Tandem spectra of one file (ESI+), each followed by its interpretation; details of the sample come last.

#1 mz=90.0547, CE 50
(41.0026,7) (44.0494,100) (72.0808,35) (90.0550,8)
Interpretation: Peaks explained: 44.0494 C2H6N+, 41.0026 C2HO+. Ion C3H8NO2+, likely [M+H]+ of C3H7NO2; structure open. (p = 0.76). Observed at 877 s.
Chance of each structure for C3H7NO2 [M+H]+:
  Alanine, CC(N)C(=O)O: 0.14
  other: 0.86

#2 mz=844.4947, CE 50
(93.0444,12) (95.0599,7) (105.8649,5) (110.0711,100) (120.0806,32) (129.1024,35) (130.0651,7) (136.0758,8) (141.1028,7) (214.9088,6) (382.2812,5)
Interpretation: Low-mass fragments fit 136.0758 C8H10NO+, 129.1024 C6H13N2O+, 120.0806 C8H10N+, 110.0711 C5H8N3+, 93.0444 C5H5N2+. Possible markers: 120.0806 (phenylalanine immonium), 110.0711 (histidine immonium). The spectrum may be mixed. Observed at 878 s.

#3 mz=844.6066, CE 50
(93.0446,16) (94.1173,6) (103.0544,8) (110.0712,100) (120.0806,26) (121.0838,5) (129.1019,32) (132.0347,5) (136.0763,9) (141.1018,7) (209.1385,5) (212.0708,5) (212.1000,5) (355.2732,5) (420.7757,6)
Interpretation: Low-mass fragments fit 129.1019 C6H13N2O+, 120.0806 C8H10N+, 110.0712 C5H8N3+, 103.0544 C8H7+, 93.0446 C5H5N2+. Possible markers: 120.0806 (phenylalanine immonium), 110.0712 (histidine immonium). The spectrum may be mixed. Observed at 879 s.

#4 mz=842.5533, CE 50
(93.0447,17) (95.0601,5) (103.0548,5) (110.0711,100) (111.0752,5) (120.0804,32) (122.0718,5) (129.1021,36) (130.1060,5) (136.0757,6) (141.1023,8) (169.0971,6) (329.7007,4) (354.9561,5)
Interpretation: Low-mass fragments fit 141.1023 C7H13N2O+, 129.1021 C6H13N2O+, 120.0804 C8H10N+, 110.0711 C5H8N3+, 93.0447 C5H5N2+. Possible markers: 120.0804 (phenylalanine immonium), 110.0711 (histidine immonium). The spectrum may be mixed. Observed at 881 s.

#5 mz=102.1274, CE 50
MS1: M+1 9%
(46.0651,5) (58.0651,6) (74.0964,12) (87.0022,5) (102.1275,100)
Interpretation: [M+H]+ of C6H15N, probably Triethylamine, CCN(CC)CC. Likely class: Organonitrogen compounds. (p = 0.70). Observed at 879 s.
Chance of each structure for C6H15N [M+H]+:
  Triethylamine, CCN(CC)CC: 0.70
  other: 0.30

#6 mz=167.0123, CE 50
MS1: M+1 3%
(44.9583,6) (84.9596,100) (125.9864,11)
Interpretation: Probably not a sample metabolite as such: calcium adduct ion, CaC5H7N2O2+. This scan alone may not settle the call. (p = 0.87). Observed at 880 s.

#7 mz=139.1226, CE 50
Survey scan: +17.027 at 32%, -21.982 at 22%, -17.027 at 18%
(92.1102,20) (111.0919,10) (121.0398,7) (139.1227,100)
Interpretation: The ion is C8H15N2+. This scan alone may not settle the call. Observed at 880 s.

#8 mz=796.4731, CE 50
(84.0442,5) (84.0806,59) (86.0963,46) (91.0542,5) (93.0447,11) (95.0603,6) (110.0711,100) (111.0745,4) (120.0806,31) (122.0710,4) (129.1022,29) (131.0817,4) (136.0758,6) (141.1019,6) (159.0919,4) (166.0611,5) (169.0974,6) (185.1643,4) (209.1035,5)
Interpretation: Low-mass fragments fit 129.1022 C6H13N2O+, 120.0806 C8H10N+, 110.0711 C5H8N3+, 86.0963 C5H12N+, 84.0806 C5H10N+. Possible markers: 120.0806 (phenylalanine immonium), 110.0711 (histidine immonium), 86.0963 (leucine or isoleucine immonium). Observed at 879 s.

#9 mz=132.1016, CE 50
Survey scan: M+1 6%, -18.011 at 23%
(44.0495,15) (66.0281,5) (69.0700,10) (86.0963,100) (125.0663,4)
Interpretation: Peaks explained: 86.0963 C5H12N+, 69.0700 C5H9+, 44.0495 C2H6N+. Likely Leucine, CC(C)CC(N)C(=O)O or a close isomer (C6H13NO2, [M+H]+). Likely class: Carboxylic acids and derivatives. (p = 0.81). Observed at 877 s.
Chance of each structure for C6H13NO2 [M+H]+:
  Leucine, CC(C)CC(N)C(=O)O: 0.81
  other: 0.19

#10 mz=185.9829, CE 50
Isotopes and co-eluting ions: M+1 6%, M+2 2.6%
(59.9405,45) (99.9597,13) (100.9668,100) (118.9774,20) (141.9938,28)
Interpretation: Reads as inorganic or metal-containing ion. (p = 0.80). Observed at 879 s.

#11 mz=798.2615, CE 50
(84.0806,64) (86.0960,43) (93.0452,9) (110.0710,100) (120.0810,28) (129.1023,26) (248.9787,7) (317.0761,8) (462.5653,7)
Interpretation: Low-mass fragments fit 129.1023 C6H13N2O+, 120.0810 C8H10N+, 110.0710 C5H8N3+, 86.0960 C5H12N+, 84.0806 C5H10N+. Possible markers: 120.0810 (phenylalanine immonium), 110.0710 (histidine immonium), 86.0960 (leucine or isoleucine immonium). The spectrum may be mixed. Observed at 879 s.

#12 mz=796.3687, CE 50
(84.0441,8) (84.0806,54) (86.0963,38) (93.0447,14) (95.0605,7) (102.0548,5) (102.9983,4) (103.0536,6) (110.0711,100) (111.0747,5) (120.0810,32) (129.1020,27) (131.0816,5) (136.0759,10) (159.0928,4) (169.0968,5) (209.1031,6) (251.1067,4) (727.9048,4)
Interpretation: Low-mass fragments fit 129.1020 C6H13N2O+, 120.0810 C8H10N+, 110.0711 C5H8N3+, 86.0963 C5H12N+, 84.0806 C5H10N+. Possible markers: 120.0810 (phenylalanine immonium), 110.0711 (histidine immonium), 86.0963 (leucine or isoleucine immonium). The spectrum may be mixed. Observed at 878 s.

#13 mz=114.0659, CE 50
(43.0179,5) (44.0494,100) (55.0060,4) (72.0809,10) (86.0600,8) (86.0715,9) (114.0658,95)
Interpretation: Assigned ions: 86.0715 C3H8N3+, 44.0494 C2H6N+, 43.0179 C2H3O+. [M+H]+ of C4H7N3O, probably Creatinine, CN1CC(=O)NC1=N. (p = 0.87). Observed at 882 s.
Chance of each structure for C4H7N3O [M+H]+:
  Creatinine, CN1CC(=O)NC1=N: 0.87
  other: 0.13

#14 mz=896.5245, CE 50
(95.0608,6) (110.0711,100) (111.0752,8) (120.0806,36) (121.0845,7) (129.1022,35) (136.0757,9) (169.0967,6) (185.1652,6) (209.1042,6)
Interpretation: Low-mass fragments fit 169.0967 C8H13N2O2+, 136.0757 C8H10NO+, 129.1022 C6H13N2O+, 120.0806 C8H10N+, 110.0711 C5H8N3+. Possible markers: 120.0806 (phenylalanine immonium), 110.0711 (histidine immonium). The spectrum may be mixed. Observed at 878 s.

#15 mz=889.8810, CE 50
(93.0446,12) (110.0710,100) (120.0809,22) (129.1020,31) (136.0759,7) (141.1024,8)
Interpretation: Low-mass fragments fit 141.1024 C7H13N2O+, 129.1020 C6H13N2O+, 120.0809 C8H10N+, 110.0710 C5H8N3+, 93.0446 C5H5N2+. Possible markers: 120.0809 (phenylalanine immonium), 110.0710 (histidine immonium). The spectrum may be mixed. Observed at 880 s.

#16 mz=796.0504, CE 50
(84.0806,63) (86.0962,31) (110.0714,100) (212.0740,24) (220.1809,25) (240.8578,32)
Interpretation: Low-mass fragments fit 110.0714 C5H8N3+, 86.0962 C5H12N+, 84.0806 C5H10N+. Possible markers: 110.0714 (histidine immonium), 86.0962 (leucine or isoleucine immonium), 84.0806 (lysine or pipecolate immonium). Observed at 880 s.

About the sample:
Species: Homo sapiens (uninfected)
MS platform: Thermo Orbitrap Exploris 240
Health: uninfected
Treatment: vehicle (DMSO)
Material: red blood cells
Time: 12 h
Sample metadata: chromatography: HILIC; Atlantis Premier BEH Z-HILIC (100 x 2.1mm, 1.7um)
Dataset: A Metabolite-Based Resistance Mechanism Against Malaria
